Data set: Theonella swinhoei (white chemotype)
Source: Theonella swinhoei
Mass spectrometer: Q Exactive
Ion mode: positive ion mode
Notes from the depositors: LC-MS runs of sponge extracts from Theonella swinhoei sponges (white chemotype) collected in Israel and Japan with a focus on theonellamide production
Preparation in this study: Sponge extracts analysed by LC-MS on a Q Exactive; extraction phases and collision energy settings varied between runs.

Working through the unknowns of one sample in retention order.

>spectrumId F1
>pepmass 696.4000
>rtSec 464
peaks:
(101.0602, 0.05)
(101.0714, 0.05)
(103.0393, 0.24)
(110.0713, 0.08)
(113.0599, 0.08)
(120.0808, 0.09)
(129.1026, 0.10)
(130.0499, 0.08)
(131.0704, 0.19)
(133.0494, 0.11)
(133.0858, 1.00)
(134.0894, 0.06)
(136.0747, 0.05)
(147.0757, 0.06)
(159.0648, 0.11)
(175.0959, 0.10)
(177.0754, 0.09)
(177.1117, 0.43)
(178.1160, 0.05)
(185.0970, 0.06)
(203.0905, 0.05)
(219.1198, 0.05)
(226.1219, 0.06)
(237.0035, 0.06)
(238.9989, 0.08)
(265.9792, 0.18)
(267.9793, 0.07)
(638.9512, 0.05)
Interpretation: Fragments with one fitting formula: 131.0704 C6H11O3+, 130.0499 C5H8NO3+, 129.1026 C6H13N2O+, 120.0808 C8H10N+, 113.0599 C6H9O2+, 110.0713 C5H8N3+, 103.0393 C4H7O3+, 101.0714 C4H9N2O+, 101.0602 C5H9O2+. No formula scored well. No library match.

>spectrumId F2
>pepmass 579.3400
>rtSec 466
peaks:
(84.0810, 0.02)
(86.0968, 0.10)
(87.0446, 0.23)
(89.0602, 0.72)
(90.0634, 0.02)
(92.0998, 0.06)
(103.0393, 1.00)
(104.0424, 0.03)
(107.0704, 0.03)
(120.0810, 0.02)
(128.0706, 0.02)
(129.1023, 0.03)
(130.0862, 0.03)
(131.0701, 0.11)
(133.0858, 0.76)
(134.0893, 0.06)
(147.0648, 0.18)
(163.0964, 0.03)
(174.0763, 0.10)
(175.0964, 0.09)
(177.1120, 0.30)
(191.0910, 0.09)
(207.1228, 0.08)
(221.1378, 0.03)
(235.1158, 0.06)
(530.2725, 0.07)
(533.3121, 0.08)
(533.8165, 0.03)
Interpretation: Fragments with one fitting formula: 103.0393 C4H7O3+, 89.0602 C4H9O2+, 87.0446 C4H7O2+, 86.0968 C5H12N+. No formula scored well. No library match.

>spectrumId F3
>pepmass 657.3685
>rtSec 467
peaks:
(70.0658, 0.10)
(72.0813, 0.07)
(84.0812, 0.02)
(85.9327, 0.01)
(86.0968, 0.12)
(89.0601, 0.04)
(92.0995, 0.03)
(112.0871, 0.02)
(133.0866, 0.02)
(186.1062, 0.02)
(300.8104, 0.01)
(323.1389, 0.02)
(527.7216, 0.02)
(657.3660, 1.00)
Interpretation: Fragments with one fitting formula: 133.0866 C6H13O3+, 112.0871 C5H10N3+, 89.0601 C4H9O2+, 86.0968 C5H12N+, 84.0812 C5H10N+, 72.0813 C4H10N+, 70.0658 C4H8N+. No formula scored well. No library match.

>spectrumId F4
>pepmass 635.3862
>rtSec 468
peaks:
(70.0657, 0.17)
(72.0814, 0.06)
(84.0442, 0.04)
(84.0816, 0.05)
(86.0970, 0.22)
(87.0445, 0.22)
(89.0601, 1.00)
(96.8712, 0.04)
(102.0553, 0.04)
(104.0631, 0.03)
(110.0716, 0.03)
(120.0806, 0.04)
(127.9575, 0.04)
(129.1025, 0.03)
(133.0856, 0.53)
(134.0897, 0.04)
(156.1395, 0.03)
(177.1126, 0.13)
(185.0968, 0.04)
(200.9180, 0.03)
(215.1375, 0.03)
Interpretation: Fragments with one fitting formula: 89.0601 C4H9O2+, 87.0445 C4H7O2+, 86.0970 C5H12N+, 84.0816 C5H10N+, 72.0814 C4H10N+, 70.0657 C4H8N+. No formula scored well. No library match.

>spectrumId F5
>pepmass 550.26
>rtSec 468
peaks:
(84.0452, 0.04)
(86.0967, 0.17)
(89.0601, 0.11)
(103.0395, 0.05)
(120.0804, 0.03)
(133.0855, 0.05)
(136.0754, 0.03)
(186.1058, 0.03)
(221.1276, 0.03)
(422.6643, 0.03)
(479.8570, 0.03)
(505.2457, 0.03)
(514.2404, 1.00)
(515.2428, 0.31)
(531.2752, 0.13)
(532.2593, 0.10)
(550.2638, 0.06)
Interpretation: Fragments with one fitting formula: 89.0601 C4H9O2+, 86.0967 C5H12N+. No formula scored well. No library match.

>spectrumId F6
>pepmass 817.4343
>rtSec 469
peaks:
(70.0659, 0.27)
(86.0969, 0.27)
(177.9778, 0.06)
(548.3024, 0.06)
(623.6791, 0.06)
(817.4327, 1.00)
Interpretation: Fragments with one fitting formula: 86.0969 C5H12N+, 70.0659 C4H8N+. No formula scored well. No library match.

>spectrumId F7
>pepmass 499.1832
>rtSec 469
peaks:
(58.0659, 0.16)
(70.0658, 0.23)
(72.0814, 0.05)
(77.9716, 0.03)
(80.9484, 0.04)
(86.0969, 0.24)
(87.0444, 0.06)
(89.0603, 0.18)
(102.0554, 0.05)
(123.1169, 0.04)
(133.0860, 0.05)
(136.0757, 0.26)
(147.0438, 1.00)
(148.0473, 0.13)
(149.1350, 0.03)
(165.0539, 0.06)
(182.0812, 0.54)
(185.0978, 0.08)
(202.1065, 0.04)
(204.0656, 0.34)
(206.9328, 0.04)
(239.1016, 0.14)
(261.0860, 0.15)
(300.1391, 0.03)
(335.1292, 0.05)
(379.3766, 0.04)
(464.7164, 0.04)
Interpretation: Fragments with one fitting formula: 133.0860 C6H13O3+, 89.0603 C4H9O2+, 87.0444 C4H7O2+, 86.0969 C5H12N+, 72.0814 C4H10N+, 70.0658 C4H8N+, 58.0659 C3H8N+. No formula scored well. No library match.

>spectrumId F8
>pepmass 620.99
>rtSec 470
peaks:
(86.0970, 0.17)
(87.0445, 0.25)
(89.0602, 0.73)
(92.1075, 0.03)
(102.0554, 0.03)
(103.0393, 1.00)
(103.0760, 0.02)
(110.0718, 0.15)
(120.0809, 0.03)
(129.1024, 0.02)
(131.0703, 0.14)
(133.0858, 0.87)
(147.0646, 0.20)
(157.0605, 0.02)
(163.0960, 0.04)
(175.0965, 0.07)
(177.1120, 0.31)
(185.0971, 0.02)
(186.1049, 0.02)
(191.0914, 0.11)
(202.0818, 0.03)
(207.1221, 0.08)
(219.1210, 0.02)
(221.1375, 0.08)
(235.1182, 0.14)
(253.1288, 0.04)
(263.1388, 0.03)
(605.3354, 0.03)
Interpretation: Fragments with one fitting formula: 110.0718 C5H8N3+, 103.0393 C4H7O3+, 89.0602 C4H9O2+, 87.0445 C4H7O2+, 86.0970 C5H12N+. No formula scored well. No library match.

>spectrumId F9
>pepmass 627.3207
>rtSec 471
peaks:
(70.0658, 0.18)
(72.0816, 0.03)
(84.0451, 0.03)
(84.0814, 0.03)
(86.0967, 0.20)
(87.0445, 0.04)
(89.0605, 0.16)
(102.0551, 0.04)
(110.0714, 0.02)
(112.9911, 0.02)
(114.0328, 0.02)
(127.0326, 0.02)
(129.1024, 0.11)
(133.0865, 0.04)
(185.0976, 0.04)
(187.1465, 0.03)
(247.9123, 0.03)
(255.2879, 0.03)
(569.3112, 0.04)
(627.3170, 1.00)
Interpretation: Fragments with one fitting formula: 133.0865 C6H13O3+, 129.1024 C6H13N2O+, 110.0714 C5H8N3+, 102.0551 C4H8NO2+, 89.0605 C4H9O2+, 87.0445 C4H7O2+, 86.0967 C5H12N+, 84.0814 C5H10N+, 84.0451 C4H6NO+, 72.0816 C4H10N+, 70.0658 C4H8N+. No formula scored well. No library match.

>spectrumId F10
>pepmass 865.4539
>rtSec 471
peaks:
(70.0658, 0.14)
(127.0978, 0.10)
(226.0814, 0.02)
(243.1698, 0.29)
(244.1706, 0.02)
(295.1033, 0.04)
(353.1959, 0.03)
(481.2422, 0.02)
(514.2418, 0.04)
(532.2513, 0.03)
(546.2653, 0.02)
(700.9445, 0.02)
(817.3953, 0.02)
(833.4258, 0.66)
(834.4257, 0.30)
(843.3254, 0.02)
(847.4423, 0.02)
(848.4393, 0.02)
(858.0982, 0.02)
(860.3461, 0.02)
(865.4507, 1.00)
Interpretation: Fragments with one fitting formula: 127.0978 C5H11N4+, 70.0658 C4H8N+. No formula scored well. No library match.

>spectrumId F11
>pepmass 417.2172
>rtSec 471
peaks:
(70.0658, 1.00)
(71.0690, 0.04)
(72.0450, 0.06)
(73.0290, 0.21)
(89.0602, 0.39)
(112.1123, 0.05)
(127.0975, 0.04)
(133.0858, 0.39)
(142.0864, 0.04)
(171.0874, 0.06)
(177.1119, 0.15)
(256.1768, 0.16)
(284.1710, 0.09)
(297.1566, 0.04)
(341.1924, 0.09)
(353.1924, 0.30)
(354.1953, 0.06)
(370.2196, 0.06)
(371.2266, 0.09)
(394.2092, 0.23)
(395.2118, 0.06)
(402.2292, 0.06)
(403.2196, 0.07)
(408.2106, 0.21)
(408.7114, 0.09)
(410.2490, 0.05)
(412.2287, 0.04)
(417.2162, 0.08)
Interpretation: Fragments with one fitting formula: 89.0602 C4H9O2+, 73.0290 C3H5O2+, 72.0450 C3H6NO+, 70.0658 C4H8N+. No formula scored well. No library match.

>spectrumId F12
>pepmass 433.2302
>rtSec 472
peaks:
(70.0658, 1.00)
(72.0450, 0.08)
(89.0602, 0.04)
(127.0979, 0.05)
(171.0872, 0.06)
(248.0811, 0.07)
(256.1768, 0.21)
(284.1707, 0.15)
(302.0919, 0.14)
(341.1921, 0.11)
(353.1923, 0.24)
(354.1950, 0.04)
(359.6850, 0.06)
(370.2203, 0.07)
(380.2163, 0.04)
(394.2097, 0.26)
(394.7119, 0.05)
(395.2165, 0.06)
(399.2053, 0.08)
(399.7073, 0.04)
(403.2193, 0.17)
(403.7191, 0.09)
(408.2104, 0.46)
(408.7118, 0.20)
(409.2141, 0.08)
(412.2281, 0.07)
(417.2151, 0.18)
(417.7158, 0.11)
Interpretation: Fragments with one fitting formula: 72.0450 C3H6NO+, 70.0658 C4H8N+. No formula scored well. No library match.

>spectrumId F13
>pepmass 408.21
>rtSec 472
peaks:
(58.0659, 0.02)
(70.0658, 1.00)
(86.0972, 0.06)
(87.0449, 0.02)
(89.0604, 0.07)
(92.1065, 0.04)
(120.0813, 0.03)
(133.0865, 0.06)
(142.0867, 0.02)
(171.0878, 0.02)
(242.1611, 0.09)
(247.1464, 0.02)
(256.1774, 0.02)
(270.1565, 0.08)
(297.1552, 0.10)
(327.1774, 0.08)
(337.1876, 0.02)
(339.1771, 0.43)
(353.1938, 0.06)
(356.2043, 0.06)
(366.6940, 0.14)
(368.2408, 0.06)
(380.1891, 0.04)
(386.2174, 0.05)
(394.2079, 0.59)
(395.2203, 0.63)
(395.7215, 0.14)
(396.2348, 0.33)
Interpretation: Fragments with one fitting formula: 133.0865 C6H13O3+, 89.0604 C4H9O2+, 86.0972 C5H12N+, 70.0658 C4H8N+. No formula scored well. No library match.

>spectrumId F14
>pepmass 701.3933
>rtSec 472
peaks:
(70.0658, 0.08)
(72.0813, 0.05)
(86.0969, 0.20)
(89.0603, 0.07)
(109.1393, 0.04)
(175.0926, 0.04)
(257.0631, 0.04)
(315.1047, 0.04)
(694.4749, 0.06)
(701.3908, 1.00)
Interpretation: Fragments with one fitting formula: 89.0603 C4H9O2+, 86.0969 C5H12N+, 72.0813 C4H10N+, 70.0658 C4H8N+. No formula scored well. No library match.

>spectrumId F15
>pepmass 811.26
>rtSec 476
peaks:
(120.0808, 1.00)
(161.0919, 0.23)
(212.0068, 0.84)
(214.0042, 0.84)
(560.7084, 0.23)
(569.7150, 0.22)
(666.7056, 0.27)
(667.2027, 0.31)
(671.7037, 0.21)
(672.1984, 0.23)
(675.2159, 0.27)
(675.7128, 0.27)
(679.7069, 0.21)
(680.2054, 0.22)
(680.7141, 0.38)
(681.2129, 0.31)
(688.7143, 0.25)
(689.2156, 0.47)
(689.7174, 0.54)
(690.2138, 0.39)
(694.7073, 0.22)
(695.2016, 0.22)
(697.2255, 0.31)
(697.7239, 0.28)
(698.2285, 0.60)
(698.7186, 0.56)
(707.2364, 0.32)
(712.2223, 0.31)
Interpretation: Fragments with one fitting formula: 161.0919 C6H13N2O3+, 120.0808 C8H10N+. No formula scored well. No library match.

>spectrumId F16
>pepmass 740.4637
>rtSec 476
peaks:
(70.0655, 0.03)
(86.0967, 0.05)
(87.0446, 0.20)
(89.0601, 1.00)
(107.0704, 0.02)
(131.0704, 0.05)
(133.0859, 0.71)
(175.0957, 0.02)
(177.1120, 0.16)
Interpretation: Fragments with one fitting formula: 89.0601 C4H9O2+, 87.0446 C4H7O2+. No formula scored well. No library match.

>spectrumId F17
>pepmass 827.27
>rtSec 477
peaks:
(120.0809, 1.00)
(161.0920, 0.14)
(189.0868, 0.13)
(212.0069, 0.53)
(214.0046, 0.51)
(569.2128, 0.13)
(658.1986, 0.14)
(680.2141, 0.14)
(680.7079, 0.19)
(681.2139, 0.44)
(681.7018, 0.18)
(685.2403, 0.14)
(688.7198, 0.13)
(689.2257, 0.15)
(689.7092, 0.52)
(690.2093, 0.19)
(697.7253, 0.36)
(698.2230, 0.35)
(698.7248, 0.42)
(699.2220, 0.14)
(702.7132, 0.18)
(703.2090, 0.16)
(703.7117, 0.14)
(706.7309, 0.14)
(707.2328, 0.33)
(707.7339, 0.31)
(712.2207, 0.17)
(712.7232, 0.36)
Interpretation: Fragments with one fitting formula: 161.0920 C6H13N2O3+, 120.0809 C8H10N+. No formula scored well. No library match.

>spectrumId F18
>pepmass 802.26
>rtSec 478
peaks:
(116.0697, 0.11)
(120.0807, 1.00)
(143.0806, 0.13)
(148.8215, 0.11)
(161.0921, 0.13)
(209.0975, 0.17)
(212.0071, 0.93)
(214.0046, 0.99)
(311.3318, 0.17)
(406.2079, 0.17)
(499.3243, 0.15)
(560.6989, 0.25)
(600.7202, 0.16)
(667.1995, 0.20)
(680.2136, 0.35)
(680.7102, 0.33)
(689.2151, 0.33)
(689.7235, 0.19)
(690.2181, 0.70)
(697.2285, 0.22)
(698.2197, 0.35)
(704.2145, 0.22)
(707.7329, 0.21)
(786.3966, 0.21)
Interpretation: Fragments with one fitting formula: 161.0921 C6H13N2O3+, 120.0807 C8H10N+. No formula scored well. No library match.

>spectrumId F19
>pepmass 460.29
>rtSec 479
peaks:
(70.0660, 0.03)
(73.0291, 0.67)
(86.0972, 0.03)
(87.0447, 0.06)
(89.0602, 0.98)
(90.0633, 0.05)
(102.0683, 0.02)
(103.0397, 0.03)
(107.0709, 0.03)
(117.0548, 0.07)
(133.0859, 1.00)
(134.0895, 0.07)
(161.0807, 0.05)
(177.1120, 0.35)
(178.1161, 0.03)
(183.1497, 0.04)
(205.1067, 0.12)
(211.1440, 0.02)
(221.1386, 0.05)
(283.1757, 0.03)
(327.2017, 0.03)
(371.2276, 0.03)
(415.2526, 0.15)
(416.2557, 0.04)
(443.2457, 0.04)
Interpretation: Fragments with one fitting formula: 117.0548 C5H9O3+, 89.0602 C4H9O2+, 87.0447 C4H7O2+, 73.0291 C3H5O2+. No formula scored well. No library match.
